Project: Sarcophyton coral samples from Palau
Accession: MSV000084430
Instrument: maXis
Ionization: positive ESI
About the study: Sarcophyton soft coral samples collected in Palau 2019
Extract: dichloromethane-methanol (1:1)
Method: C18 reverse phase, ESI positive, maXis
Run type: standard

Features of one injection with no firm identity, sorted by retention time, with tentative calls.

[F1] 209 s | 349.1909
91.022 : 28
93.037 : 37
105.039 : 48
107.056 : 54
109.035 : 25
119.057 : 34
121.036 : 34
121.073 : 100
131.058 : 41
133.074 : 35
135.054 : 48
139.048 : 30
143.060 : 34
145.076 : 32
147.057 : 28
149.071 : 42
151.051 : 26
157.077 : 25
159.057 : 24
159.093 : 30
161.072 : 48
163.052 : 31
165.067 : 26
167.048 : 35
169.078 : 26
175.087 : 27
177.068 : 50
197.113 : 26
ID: Small ions: 145.076 C9H9N2+.

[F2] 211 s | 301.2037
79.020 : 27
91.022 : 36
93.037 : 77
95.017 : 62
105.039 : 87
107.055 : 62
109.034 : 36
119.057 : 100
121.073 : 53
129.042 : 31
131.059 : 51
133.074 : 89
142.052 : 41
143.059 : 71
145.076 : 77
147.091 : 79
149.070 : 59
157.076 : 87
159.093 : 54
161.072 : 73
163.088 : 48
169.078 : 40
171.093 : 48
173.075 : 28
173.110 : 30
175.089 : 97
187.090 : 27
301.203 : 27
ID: Small ions: 157.076 C10H9N2+, 147.091 C9H11N2+, 145.076 C9H9N2+.

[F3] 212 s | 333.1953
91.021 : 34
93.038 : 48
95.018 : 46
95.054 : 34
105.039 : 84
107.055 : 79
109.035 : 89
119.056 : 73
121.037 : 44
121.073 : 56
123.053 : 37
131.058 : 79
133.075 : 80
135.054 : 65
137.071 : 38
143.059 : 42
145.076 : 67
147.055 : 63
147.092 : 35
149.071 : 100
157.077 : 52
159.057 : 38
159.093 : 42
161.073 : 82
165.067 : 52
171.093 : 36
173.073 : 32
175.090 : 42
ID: Small ions: 147.092 C9H11N2+, 145.076 C9H9N2+, 137.071 C7H9N2O+.

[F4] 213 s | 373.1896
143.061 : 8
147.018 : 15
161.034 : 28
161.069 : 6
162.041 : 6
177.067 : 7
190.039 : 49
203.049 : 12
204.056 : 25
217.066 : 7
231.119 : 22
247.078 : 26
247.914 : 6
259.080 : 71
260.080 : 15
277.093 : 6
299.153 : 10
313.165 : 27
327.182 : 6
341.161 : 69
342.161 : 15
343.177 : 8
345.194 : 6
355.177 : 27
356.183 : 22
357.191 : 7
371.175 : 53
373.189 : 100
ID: Losses from the precursor: H2O to 355.177. Small ions: 143.061 C9H7N2+.

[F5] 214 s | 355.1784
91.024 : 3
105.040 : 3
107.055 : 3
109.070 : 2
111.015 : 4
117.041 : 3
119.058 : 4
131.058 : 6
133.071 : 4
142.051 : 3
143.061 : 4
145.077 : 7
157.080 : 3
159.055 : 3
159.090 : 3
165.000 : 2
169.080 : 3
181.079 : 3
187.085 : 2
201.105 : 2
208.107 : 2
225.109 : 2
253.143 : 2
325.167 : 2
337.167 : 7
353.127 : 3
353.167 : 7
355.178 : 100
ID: Losses from the precursor: H2O to 337.167, CH2O to 325.167. Small ions: 145.077 C9H9N2+.

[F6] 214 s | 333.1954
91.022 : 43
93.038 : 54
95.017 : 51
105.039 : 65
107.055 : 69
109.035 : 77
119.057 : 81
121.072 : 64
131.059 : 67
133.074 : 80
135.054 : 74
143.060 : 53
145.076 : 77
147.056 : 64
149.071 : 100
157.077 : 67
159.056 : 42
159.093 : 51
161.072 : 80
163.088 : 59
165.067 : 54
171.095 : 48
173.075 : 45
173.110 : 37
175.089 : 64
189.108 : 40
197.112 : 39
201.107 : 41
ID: Small ions: 145.076 C9H9N2+, 143.060 C9H7N2+.

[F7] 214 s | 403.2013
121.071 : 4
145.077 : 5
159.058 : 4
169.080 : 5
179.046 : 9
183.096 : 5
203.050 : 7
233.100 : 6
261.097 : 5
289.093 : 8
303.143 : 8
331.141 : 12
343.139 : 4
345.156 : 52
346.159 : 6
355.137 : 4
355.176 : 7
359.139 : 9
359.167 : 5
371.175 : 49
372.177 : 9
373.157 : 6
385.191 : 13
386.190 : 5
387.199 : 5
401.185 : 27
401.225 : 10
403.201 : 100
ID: Losses from the precursor: H2O to 385.191, CH4O to 371.175. Small ions: 145.077 C9H9N2+.

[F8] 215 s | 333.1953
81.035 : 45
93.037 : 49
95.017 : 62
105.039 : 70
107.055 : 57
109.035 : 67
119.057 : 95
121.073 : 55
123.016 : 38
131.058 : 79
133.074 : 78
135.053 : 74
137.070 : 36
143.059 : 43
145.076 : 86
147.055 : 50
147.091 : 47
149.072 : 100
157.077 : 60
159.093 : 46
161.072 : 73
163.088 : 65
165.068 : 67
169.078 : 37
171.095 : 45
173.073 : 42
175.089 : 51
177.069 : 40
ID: Small ions: 145.076 C9H9N2+.

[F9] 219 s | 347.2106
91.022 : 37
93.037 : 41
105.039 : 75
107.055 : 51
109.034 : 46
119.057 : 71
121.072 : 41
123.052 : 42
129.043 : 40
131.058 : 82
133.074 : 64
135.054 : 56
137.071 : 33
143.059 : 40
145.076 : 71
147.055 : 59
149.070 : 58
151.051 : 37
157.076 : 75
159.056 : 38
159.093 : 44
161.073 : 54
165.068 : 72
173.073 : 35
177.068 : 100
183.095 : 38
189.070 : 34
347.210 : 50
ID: Small ions: 157.076 C10H9N2+, 145.076 C9H9N2+, 137.071 C7H9N2O+.

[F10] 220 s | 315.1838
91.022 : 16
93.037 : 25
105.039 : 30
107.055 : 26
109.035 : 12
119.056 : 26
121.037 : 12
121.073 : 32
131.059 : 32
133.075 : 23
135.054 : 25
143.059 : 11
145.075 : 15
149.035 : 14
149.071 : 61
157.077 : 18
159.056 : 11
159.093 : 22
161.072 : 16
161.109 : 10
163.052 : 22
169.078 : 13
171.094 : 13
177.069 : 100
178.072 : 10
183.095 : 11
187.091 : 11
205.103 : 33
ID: Small ions: 157.077 C10H9N2+.

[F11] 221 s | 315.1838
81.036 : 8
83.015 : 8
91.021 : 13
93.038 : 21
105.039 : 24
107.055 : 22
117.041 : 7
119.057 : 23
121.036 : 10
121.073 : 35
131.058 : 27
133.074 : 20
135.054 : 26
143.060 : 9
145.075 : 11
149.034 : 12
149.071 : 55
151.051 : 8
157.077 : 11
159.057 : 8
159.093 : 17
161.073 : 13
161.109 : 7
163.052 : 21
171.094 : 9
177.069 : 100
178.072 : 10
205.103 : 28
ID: Small ions: 143.060 C9H7N2+.

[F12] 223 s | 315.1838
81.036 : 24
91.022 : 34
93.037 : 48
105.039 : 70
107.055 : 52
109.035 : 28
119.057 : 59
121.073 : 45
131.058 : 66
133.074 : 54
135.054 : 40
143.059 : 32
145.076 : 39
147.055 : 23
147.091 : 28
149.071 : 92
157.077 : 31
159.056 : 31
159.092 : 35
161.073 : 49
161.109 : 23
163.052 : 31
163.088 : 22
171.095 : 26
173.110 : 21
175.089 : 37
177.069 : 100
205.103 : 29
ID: Small ions: 159.092 C10H11N2+, 147.091 C9H11N2+, 145.076 C9H9N2+.

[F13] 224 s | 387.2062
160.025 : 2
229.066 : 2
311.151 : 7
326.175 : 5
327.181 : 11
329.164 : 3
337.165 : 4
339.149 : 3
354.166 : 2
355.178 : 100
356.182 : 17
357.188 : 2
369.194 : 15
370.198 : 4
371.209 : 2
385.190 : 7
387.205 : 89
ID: Losses from the precursor: H2O to 369.194, CH4O to 355.178.

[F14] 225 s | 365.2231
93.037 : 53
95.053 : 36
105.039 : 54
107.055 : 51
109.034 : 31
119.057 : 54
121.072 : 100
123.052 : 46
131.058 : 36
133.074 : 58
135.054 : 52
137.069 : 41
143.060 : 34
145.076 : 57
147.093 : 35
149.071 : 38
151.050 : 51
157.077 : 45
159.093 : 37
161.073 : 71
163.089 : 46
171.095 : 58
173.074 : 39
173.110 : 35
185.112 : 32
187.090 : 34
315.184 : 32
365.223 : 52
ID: Small ions: 145.076 C9H9N2+, 143.060 C9H7N2+.

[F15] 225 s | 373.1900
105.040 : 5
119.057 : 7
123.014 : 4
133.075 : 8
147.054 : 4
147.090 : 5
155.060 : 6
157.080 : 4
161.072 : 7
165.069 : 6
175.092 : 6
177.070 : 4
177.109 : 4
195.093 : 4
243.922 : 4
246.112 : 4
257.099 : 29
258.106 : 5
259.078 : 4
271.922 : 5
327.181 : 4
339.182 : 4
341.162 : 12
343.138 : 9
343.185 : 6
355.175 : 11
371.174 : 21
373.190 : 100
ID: Losses from the precursor: CH4O to 341.162.
